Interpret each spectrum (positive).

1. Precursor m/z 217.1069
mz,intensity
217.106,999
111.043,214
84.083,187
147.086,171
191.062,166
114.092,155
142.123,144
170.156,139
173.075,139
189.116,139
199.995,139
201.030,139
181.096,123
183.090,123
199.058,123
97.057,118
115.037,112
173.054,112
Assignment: Tentative composition C10H17O5+. A better scan would help confirm this. Some main peaks are unassigned, so the spectrum may be mixed. Eluted at 0.9 min.

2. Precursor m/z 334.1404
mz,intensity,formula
334.136,999,C16H20N3O5+ (precursor)
188.072,894,C11H10NO2+ (C5H10N2O3 lost)
205.097,693,C11H13N2O2+ (C5H7NO3 lost)
206.099,516,C15H12N+ (CH8N2O5 lost)
146.067,306,
223.083,290,
171.113,274,C8H15N2O2+ (C8H5NO3 lost)
205.136,274,
225.098,258,
299.142,258,
325.059,258,
137.061,242,C8H9O2+ (C8H11N3O3 lost)
159.087,242,
211.141,234,
179.073,226,
237.978,226,
248.093,226,C13H14NO4+ (C3H6N2O lost)
146.090,218,
Assignment: Tentatively Golotimod, NC(CCC(=O)NC(Cc1c[nH]c2ccccc12)C(=O)O)C(=O)O or a related isomer (C16H19N3O5, [M+H]+). Confidence 0.61. Eluted at 2.3 min.
Possible structures for C16H19N3O5 [M+H]+ (probability): Golotimod, NC(CCC(=O)NC(Cc1c[nH]c2ccccc12)C(=O)O)C(=O)O: 0.32; none of these: 0.68

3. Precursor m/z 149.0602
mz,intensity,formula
149.060,999,C9H9O2+ (precursor)
105.034,122,C7H5O+ (C2H4O lost)
107.043,41,
106.042,37,
84.958,33,
Assignment: Tentative composition C9H9O2+. Possibly formed in the source. Confidence 0.65. Eluted at 3.3 min.

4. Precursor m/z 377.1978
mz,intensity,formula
297.241,999,C16H34NaO3+ (SO3 lost)
298.242,199,
267.244,144,
212.117,140,
127.111,137,C8H15O+
272.150,137,
253.137,129,
287.820,117,
297.165,109,
270.133,105,
250.092,98,
367.214,98,
287.178,94,
183.101,86,
299.236,86,
340.259,86,
237.217,82,C14H30NaO+ (C2H4O5S lost)
244.966,78,
Assignment: Ion C16H34NaO6S+, likely [M+Na]+ of C16H34O6S; structure open. A better scan would help confirm this. Confidence 0.72. Eluted at 6.0 min.
Possible structures for C16H34O6S [M+Na]+ (probability): 2-(2-dodecoxyethoxy)ethyl hydrogen sulfate, CCCCCCCCCCCCOCCOCCOS(=O)(=O)O: 0.32; none of these: 0.68

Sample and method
Organism or sample type: Homo sapiens
Acquired on: maXis
Study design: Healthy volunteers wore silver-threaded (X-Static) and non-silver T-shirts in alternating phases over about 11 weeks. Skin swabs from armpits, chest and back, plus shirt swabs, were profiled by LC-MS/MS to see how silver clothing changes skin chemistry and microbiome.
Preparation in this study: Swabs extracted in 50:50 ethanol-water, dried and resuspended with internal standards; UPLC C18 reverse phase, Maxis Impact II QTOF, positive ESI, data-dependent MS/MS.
Clinical group: healthy
Material: skin swab, chest
Method: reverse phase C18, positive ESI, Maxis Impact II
Time: Week 9
Data set: Lululemon clothes study
MassIVE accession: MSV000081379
